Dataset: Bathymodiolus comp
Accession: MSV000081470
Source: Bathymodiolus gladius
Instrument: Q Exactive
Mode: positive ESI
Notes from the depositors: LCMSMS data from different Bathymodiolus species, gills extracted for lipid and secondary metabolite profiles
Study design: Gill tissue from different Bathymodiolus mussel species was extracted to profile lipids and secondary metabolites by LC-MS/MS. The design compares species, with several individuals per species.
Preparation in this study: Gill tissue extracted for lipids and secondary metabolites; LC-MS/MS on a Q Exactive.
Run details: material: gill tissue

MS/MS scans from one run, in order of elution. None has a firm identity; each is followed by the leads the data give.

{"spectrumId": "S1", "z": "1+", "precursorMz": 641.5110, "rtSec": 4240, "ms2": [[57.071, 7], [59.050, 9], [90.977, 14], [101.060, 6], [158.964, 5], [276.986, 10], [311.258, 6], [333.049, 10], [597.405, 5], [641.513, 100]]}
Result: Tentative composition C39H70NaO5+. This scan alone may not settle the call.

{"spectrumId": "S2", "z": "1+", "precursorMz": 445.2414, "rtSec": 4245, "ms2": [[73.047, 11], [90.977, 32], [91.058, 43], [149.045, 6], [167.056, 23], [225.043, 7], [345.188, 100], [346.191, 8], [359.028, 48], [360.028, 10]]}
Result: By mass alone: 149.045 C5H9O5+. No formula scored well. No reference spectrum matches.

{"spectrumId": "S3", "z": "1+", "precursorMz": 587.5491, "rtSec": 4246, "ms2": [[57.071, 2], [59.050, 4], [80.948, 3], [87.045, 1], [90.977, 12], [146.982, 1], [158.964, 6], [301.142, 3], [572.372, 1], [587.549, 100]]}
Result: Tentative composition C36H72N2NaO2+. Another ion of the same compound would help confirm this.

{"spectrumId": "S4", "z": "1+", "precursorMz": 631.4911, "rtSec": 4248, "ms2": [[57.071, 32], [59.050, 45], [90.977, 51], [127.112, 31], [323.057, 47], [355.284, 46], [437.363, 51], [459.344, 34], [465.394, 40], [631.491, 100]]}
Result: By mass alone: 127.112 C8H15O+. No formula scored well. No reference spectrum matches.

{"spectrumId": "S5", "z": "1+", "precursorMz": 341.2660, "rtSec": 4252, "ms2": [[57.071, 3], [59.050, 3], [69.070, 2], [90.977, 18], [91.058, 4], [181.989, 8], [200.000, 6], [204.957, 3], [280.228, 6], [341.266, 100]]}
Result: By mass alone: 69.070 C5H9+. No formula scored well. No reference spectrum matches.

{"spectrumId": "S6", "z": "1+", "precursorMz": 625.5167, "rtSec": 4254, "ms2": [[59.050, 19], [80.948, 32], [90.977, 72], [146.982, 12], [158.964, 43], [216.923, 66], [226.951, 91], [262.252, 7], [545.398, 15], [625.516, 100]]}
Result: Likely inorganic or metal-containing ion. Confidence 0.80.

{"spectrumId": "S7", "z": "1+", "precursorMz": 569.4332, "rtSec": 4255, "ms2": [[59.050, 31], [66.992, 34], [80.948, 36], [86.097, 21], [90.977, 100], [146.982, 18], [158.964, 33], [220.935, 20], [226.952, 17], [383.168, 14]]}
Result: By mass alone: 86.097 C5H12N+. No formula scored well. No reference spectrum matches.

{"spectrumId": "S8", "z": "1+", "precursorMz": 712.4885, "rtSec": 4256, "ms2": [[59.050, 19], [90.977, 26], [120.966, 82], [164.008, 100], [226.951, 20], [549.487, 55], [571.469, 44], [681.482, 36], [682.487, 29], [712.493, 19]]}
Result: C37H72NNaO8P+; most likely C37H72NO8P as [M+Na]+. No structure assigned.
